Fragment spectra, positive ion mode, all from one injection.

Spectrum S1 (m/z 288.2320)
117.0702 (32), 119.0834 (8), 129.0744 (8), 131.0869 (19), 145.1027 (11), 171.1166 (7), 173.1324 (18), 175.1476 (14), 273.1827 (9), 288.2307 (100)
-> The ion is C19H30NO+. This scan alone may not settle the call. Observed at 4.3 min.

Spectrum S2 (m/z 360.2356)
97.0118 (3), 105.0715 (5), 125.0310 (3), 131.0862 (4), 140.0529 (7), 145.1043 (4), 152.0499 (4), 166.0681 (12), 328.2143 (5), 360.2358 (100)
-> C22H34NOS+; most likely C22H33NOS as [M+H]+. No structure assigned. This scan alone may not settle the call. Estimated probability 0.77. Observed at 4.9 min.
Ranked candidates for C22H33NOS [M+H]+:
- Curacin D, C=CCC(CCC=CC=CCCC=CC1CSC(C2CC2C)=N1)OC: 33%
- C=CCC(CCC(C)=CC=CCCC=CC1CSC(C2CC2)=N1)OC: 13%
- C=CCC(O)CCC(C)=CC=CCCC=CC1CSC(C2CC2C)=N1: 5%
- something else: 49%
Peaks:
- 131.0862 = C10H11+
- 140.0529 = C7H10NS+
- 145.1043 = C8H17S+
- 152.0499 = C11H6N+
- 166.0681 = C9H12NS+
- 360.2358 = C22H34NOS+ (precursor)

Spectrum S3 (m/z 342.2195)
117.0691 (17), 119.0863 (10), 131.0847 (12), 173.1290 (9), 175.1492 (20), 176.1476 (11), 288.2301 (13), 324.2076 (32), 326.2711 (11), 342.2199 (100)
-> Mass differences fit H2O to 324.2076. Low-mass fragments fit 119.0863 C9H11+, 117.0691 C9H9+. No formula scored well. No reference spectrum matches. Observed at 5.3 min.

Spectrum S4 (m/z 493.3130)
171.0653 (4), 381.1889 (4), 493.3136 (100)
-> Tentatively CC(C)(C)CC(C)(C)c1ccc(OCCOCCOCCOCCOCCOCCO)cc1 (C26H46O7, [M+Na]+). This scan alone may not settle the call. Estimated probability 0.63. Observed at 5.5 min.
Ranked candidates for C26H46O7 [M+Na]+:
- CC(C)(C)CC(C)(C)c1ccc(OCCOCCOCCOCCOCCOCCO)cc1: 63%
- something else: 37%
Peaks:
- 171.0653 = C8H11O4+
- 381.1889 = C18H30NaO7+
- 493.3136 = C26H46NaO7+ (precursor)

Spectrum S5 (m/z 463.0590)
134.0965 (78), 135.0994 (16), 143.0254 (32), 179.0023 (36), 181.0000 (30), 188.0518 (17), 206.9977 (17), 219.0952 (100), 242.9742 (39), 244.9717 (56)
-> Best ion formula, uncertain: C20H24Cl3N2O2S+. What was isolated is the M+2 isotope of that ion. Estimated probability 0.51. Observed at 6.3 min.

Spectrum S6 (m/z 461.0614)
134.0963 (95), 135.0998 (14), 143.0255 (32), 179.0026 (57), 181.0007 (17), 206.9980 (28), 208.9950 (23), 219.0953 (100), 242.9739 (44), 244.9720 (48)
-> Tentatively Barbamide, COC(=CC(=O)N(C)C(Cc1ccccc1)c1nccs1)CC(C)C(Cl)(Cl)Cl (C20H23Cl3N2O2S, [M+H]+). Estimated probability 0.55. Observed at 6.4 min.
Ranked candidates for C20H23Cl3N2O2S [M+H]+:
- Barbamide, COC(=CC(=O)N(C)C(Cc1ccccc1)c1nccs1)CC(C)C(Cl)(Cl)Cl: 55%
- something else: 45%
Peaks:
- 134.0963 = C9H12N+
- 143.0255 = C7H8ClO+
- 179.0026 = C7H9Cl2O+
- 208.9950 = C8H11Cl2S+
- 242.9739 = C6H9Cl2N2O2S+

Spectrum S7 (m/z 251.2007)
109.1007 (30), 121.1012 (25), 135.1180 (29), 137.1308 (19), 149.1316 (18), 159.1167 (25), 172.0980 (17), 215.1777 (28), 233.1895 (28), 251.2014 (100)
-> The ion is C16H27O2+. This scan alone may not settle the call. Observed at 6.4 min.

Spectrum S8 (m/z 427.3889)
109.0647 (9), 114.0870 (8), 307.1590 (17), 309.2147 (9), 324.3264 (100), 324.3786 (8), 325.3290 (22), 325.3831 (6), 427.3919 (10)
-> C25H51N2O3+; most likely C25H50N2O3 as [M+H]+. No structure assigned. Estimated probability 0.73. Observed at 6.4 min.
Ranked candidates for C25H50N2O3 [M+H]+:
- carboxymethyl-dimethyl-[3-(octadecanoylamino)propyl]azanium, CCCCCCCCCCCCCCCCCC(=O)NCCC[N+](C)(C)CC(=O)[O-]: 45%
- CC(C)CCCCCCCCCCCCCCC(=O)NCCC[N+](C)(C)CC(=O)[O-]: 4%
- something else: 51%
Peaks:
- 109.0647 = C7H9O+
- 324.3264 = C21H42NO+
- 325.3831 = C23H49+
- 427.3919 = C25H51N2O3+ (precursor)

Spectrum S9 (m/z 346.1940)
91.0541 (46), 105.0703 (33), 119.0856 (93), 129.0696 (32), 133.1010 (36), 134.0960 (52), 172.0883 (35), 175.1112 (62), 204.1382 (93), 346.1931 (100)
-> Low-mass fragments fit 134.0960 C9H12N+, 133.1010 C10H13+, 129.0696 C10H9+, 119.0856 C9H11+, 105.0703 C8H9+, 91.0541 C7H7+. Often a marker: 91.0541 (benzyl or tropylium); isomers are possible. Formula candidates: C21H29ClNO+, score 0.27. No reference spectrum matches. Observed at 6.7 min.

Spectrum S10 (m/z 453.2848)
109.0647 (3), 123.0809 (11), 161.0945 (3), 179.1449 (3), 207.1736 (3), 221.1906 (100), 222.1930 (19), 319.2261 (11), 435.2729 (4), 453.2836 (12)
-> Best ion formula, uncertain: C25H41O7+. Estimated probability 0.51. Observed at 6.9 min.
Peaks:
- 123.0809 = C8H11O+
- 221.1906 = C15H25O+
- 319.2261 = C20H31O3+
- 435.2729 = C25H39O6+
- 453.2836 = C25H41O7+ (precursor)

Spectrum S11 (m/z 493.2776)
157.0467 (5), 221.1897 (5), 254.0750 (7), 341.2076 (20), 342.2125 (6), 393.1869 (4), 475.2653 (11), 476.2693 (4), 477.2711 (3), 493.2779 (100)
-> C25H42NaO8+; most likely C25H42O8 as [M+Na]+. No structure assigned. Estimated probability 0.81. Observed at 6.9 min.
Ranked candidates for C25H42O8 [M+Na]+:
- CCCCCC(O)C=CC1C(=O)CC(O)C1CCCCCCC(=O)OC(CO)COC(C)=O: 16%
- CCCCCC(O)C=CC1C(=O)CC(O)C1CCCCCCC(=O)OCC(CO)OC(C)=O: 13%
- CCCCCC(O)C=CC1C(=O)CC(O)C1CCCCCCC(=O)OCC(O)COC(C)=O: 10%
- something else: 61%
Peaks:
- 157.0467 = C5H10NaO4+
- 221.1897 = C15H25O+
- 341.2076 = C20H30NaO3+
- 393.1869 = C19H30NaO7+
- 475.2653 = C25H40NaO7+
- 493.2779 = C25H42NaO8+ (precursor)

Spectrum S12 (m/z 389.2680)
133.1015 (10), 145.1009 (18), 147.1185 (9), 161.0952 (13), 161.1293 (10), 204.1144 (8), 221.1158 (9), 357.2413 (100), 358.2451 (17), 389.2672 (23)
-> C24H37O4+; most likely C24H36O4 as [M+H]+. No structure assigned. Estimated probability 0.79. Observed at 7.1 min.
Peaks:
- 133.1015 = C10H13+
- 145.1009 = C11H13+
- 161.0952 = C11H13O+
- 221.1158 = C13H17O3+
- 357.2413 = C23H33O3+
- 389.2672 = C24H37O4+ (precursor)

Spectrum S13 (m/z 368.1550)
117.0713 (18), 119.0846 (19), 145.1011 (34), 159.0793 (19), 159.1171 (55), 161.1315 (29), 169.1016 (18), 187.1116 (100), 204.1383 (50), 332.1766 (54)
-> Mass differences fit HCl to 332.1766. Low-mass fragments fit 169.1016 C13H13+, 159.1171 C12H15+, 145.1011 C11H13+. No formula scored well. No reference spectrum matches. Observed at 7.3 min.

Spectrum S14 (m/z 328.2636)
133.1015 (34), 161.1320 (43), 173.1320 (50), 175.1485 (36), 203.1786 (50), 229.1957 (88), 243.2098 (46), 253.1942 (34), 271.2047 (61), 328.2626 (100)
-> Best ion formula, uncertain: C22H34NO+. Another ion of the same compound would help confirm this. Estimated probability 0.52. Observed at 7.6 min.
Peaks:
- 133.1015 = C10H13+
- 161.1320 = C12H17+
- 173.1320 = C13H17+
- 175.1485 = C13H19+
- 203.1786 = C15H23+
- 229.1957 = C17H25+
- 243.2098 = C18H27+
- 253.1942 = C19H25+
- 271.2047 = C19H27O+
- 328.2626 = C22H34NO+ (precursor)

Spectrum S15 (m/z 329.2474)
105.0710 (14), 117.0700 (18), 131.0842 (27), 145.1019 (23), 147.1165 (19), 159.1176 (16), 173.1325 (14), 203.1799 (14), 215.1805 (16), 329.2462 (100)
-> The ion is C22H33O2+. Observed at 7.9 min.

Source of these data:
Organism: Cyanobacteria
Acquired on: maXis
Project: Cyanobacteria Plate 32 33 34
